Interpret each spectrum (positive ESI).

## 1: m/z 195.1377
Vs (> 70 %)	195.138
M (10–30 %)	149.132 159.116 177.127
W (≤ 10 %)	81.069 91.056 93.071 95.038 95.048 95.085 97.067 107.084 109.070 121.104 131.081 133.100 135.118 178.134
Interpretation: The ion is C12H19O2+. This scan alone may not settle the call. Confidence 0.98. It comes off at 5.2 min.
Peak formulas, by exact mass: m/z 195.138 C12H19O2+ (precursor); m/z 177.127 C12H17O+; m/z 159.116 C12H15+; m/z 149.132 C11H17+; m/z 135.118 C10H15+; m/z 133.100 C10H13+; m/z 107.084 C8H11+; m/z 95.085 C7H11+; m/z 95.048 C6H7O+; m/z 93.071 C7H9+; m/z 91.056 C7H7+; m/z 81.069 C6H9+

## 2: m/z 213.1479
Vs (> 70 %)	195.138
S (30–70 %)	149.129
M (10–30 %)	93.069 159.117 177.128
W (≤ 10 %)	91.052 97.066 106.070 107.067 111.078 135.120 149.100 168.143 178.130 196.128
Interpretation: C12H21O3+; most likely C12H20O3 as [M+H]+. No structure assigned. This scan alone may not settle the call. Confidence 0.73. It comes off at 5.3 min.
Peak formulas, by exact mass: m/z 195.138 C12H19O2+; m/z 177.128 C12H17O+; m/z 159.117 C12H15+; m/z 97.066 C6H9O+; m/z 93.069 C7H9+

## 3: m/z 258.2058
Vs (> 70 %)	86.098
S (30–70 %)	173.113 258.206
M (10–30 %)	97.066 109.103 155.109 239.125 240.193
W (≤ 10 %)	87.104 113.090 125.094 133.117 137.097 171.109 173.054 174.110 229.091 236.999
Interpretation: C14H28NO3+; most likely C14H27NO3 as [M+H]+. No structure assigned. Confidence 0.78. It comes off at 5.3 min.
Candidates for C14H27NO3 [M+H]+, with the chance of each: 2-(octanoylamino)hexanoic acid, CCCCCCCC(=O)NC(CCCC)C(=O)O, p=13%; 2-(6-methylheptanoylamino)hexanoic acid, CCCCC(NC(=O)CCCCC(C)C)C(=O)O, p=5%; not listed, p=82%
Peak formulas, by exact mass: m/z 258.206 C14H28NO3+ (precursor); m/z 137.097 C9H13O+; m/z 97.066 C6H9O+; m/z 86.098 C5H12N+

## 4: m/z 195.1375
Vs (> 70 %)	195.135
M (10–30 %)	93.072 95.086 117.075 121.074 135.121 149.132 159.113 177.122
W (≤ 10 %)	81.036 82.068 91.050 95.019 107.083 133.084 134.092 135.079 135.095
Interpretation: Neutral losses: CH2O2 to 149.132. Small ions: 95.086 C7H11+. It comes off at 5.3 min.

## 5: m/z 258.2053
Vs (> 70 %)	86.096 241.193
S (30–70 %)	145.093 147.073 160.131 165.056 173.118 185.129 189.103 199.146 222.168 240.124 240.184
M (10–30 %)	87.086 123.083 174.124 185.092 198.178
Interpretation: Best ion formula, uncertain: C14H28NO3+. Some main peaks are unassigned, so the spectrum may be mixed. It comes off at 5.3 min.

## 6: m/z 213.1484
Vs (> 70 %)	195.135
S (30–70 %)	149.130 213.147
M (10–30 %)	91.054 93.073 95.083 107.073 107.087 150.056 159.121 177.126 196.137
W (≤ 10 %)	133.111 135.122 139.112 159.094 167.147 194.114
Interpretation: The ion is C12H21O3+. This scan alone may not settle the call. It comes off at 5.3 min.

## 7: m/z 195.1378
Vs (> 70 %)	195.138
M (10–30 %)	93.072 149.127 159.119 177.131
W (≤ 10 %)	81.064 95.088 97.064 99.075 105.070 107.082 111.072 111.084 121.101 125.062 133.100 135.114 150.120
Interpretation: The ion is C12H19O2+. It comes off at 5.3 min.

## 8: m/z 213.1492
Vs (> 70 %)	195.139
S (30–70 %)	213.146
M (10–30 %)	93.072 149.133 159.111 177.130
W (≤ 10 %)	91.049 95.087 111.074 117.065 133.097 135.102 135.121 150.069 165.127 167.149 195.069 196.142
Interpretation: C12H21O3+; most likely C12H20O3 as [M+H]+. No structure assigned. Confidence 0.85. It comes off at 5.3 min.
Peak formulas, by exact mass: m/z 195.139 C12H19O2+; m/z 165.127 C11H17O+; m/z 149.133 C11H17+; m/z 135.102 C6H15O3+; m/z 95.087 C7H11+; m/z 93.072 C7H9+

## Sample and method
Species: Homo sapiens
Instrument: maXis
Treatment: decomposition of donor body outdoors
Clinical group: deceased
Method: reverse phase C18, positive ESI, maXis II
Material: skin swab
Extract: 80% methanol
Study: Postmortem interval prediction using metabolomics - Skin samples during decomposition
